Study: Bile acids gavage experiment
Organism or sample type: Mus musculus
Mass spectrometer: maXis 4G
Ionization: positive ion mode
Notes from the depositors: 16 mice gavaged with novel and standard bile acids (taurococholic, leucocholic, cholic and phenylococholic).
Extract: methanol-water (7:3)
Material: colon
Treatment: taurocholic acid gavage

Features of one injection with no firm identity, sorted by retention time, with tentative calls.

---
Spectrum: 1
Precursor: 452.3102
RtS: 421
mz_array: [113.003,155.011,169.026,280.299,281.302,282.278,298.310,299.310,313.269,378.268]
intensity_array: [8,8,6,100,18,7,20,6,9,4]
ion: [null,"C3H8O5P+","C4H10O5P+","C19H38N+ (C3H9O6P lost)",null,"C18H36NO+ (C4H11O5P lost)","C19H40NO+ (C3H7O5P lost)",null,null,null]
Call: Tentatively the lipid LPE O-17:1 (C22H46NO6P, [M+H]+).

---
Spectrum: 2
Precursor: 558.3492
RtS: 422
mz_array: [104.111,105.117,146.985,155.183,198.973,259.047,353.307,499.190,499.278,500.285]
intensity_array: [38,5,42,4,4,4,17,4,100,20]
ion: [null,null,"C4H4O4P+",null,null,null,null,null,"C24H45NaO7P+ (C3H9N lost)",null]
Call: Likely the lipid LPC 19:1 (C27H54NO7P, [M+Na]+).

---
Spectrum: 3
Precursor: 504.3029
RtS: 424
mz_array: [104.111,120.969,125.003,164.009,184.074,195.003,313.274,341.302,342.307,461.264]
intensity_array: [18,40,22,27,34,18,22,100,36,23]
ion: [null,"C2H2O4P+",null,"C2H8NNaO4P+","C5H15NO4P+","C3H9NaO6P+","C19H37O3+ (C4H11NNaO4P lost)",null,null,"C21H43NaO7P+ (C2H5N lost)"]
Call: Ion formula C23H48NNaO7P+; adduct and structure open.

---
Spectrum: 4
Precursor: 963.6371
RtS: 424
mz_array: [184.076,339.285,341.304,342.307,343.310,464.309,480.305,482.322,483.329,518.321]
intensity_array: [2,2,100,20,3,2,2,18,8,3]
ion: [null,null,"C21H41O3+",null,null,null,null,null,null,null]
Call: Tentative composition C46H97N2O14P2+.

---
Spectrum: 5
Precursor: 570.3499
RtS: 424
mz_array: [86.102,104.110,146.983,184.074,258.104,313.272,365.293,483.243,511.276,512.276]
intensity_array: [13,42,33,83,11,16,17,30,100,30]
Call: Tentative composition C28H54NNaO7P+.

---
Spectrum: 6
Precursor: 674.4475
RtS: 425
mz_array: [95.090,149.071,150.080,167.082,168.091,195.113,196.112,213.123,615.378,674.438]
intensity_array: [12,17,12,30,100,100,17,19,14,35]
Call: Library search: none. Formula: undetermined. Precursor loses C3H9N to 615.378. Small ions: 167.082 C8H11N2O2+.

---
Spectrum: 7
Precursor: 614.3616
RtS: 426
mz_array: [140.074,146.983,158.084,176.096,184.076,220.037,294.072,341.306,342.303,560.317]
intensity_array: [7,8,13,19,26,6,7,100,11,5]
ion: [null,null,null,null,"C12H10NO+","C7H11NO5P+","C10H17NO7P+","C21H41O3+",null,"C24H51NO11P+ (C4H6 lost)"]
Call: Tentative composition C28H57NO11P+. This ion alone may not settle the call.

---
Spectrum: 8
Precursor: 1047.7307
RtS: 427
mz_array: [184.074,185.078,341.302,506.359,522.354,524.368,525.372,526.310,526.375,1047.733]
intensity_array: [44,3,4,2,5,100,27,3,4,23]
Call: Tentative composition C52H109N2O14P2+. Some main peaks are unassigned, so the spectrum may be mixed.

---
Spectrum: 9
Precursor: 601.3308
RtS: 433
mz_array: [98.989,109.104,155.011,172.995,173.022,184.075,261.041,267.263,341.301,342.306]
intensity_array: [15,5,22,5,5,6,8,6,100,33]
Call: Tentative composition C27H54O12P+. A better scan would help confirm this.

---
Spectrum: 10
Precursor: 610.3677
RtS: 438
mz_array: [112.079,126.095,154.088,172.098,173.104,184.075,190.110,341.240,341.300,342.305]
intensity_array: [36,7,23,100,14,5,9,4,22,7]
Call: Ion formula C29H57NO10P+; adduct and structure open. A better scan would help confirm this.

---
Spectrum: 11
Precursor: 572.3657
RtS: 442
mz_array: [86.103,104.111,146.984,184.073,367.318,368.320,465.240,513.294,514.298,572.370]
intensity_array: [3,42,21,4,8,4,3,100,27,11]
ion: [null,null,"C4H4O4P+",null,"C21H44NaO3+",null,null,"C25H47NaO7P+ (C3H9N lost)",null,"C28H56NNaO7P+ (precursor)"]
Call: Likely the lipid LPC 20:1 (C28H56NO7P, [M+Na]+). A better scan would help confirm this.

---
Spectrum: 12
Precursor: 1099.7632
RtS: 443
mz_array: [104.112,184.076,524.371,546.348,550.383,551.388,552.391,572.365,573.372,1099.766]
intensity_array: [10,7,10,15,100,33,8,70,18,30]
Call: Ion formula C56H113N2O14P2+; adduct and structure open. This ion alone may not settle the call. Some main peaks are unassigned, so the spectrum may be mixed.

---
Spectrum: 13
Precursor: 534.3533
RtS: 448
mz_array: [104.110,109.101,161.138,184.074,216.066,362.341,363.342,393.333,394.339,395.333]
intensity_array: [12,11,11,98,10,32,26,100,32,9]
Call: Ion formula C27H53NO7P+; adduct and structure open.

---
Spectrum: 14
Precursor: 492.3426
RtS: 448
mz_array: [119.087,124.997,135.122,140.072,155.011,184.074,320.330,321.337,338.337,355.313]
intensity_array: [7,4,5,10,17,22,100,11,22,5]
ion: [null,null,null,null,"C3H8O5P+","C5H15NO4P+","C22H42N+ (C3H9O6P lost)",null,null,null]
Call: Likely the lipid LPE O-20:2 (C25H50NO6P, [M+H]+).

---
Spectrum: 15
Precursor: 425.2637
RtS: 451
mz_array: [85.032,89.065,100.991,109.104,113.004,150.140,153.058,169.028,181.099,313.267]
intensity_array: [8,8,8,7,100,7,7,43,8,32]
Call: Tentative composition C20H42O7P+. A better scan would help confirm this. Some main peaks are unassigned, so the spectrum may be mixed.

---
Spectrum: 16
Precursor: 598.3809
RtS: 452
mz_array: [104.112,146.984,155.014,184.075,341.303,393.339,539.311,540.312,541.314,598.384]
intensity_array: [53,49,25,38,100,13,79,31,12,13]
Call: Tentative composition C30H58NNaO7P+.

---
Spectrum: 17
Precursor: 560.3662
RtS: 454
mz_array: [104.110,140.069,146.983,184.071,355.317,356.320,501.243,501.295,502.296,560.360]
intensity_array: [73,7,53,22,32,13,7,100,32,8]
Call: Tentatively the lipid LPC 19:0 (C27H56NO7P, [M+Na]+).

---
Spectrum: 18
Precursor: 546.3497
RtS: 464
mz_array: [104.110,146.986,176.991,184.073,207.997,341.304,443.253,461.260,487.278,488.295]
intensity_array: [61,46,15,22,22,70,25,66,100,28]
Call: Ion formula C26H54NNaO7P+; adduct and structure open. This ion alone may not settle the call.

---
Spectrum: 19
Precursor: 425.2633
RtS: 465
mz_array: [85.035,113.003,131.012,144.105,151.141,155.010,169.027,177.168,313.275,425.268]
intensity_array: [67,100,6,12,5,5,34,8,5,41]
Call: Tentative composition C20H42O7P+. A better scan would help confirm this. Some main peaks are unassigned, so the spectrum may be mixed.

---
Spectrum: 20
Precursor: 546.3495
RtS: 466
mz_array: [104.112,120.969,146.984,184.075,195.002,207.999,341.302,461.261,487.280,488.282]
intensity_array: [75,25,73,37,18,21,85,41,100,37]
ion: [null,"C2H2O4P+","C4H4O4P+","C12H10NO+","C3H9NaO6P+",null,null,null,"C23H45NaO7P+ (C3H9N lost)",null]
Call: Tentatively the lipid LPC 18:0 (C26H54NO7P, [M+Na]+).

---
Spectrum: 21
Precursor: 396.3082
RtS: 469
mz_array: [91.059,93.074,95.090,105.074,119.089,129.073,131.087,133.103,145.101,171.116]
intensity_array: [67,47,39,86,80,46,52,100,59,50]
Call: Ion formula C23H42NO4+; adduct and structure open. A better scan would help confirm this. Some main peaks are unassigned, so the spectrum may be mixed.

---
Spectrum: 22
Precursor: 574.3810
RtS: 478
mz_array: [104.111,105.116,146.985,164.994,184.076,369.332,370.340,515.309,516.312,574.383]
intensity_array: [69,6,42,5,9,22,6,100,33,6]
ion: [null,null,"C4H4O4P+",null,"C12H10NO+",null,null,"C25H49NaO7P+ (C3H9N lost)",null,"C28H58NNaO7P+ (precursor)"]
Call: Likely the lipid PC O-20:0 (C28H58NO7P, [M+Na]+). This ion alone may not settle the call.

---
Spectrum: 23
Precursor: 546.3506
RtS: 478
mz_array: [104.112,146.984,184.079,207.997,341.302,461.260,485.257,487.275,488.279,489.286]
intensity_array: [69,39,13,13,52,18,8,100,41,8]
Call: Tentative composition C26H54NNaO7P+. This ion alone may not settle the call.

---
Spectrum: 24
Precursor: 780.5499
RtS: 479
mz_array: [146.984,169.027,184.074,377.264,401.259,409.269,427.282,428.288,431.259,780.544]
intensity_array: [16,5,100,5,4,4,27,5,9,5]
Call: Ion formula C44H79NO8P+; adduct and structure open.

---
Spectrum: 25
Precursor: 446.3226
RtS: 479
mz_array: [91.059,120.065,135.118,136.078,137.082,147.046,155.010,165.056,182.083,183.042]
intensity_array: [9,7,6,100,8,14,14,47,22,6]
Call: Tentative composition C27H44NO4+. A better scan would help confirm this. Some main peaks are unassigned, so the spectrum may be mixed.

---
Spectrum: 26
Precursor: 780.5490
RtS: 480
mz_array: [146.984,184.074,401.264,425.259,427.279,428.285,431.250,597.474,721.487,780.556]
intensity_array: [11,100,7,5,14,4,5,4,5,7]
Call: Ion formula C44H79NO8P+; adduct and structure open.

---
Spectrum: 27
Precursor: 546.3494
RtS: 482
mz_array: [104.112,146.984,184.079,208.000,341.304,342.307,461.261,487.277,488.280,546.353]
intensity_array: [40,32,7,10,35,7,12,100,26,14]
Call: Ion formula C26H54NNaO7P+; adduct and structure open. A better scan would help confirm this.

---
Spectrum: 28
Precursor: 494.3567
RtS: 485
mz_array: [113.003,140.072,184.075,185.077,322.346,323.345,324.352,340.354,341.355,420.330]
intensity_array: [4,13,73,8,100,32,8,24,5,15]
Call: Ion formula C25H53NO6P+; adduct and structure open. A better scan would help confirm this.

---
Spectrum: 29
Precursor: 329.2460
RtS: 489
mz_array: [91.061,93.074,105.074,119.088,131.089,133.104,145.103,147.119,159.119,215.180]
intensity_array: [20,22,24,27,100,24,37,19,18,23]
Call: Ion formula C22H33O2+; adduct and structure open. Some main peaks are unassigned, so the spectrum may be mixed.

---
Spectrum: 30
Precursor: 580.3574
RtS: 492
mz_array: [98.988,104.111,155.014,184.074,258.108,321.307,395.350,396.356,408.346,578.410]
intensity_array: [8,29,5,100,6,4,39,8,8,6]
ion: [null,null,null,"C5H15NO4P+",null,null,"C25H47O3+ (C3H8NO6P lost)",null,"C25H46NO3+ (C3H9O6P lost)",null]
Call: Tentatively the lipid LPS 22:1 (C28H54NO9P, [M+H]+).
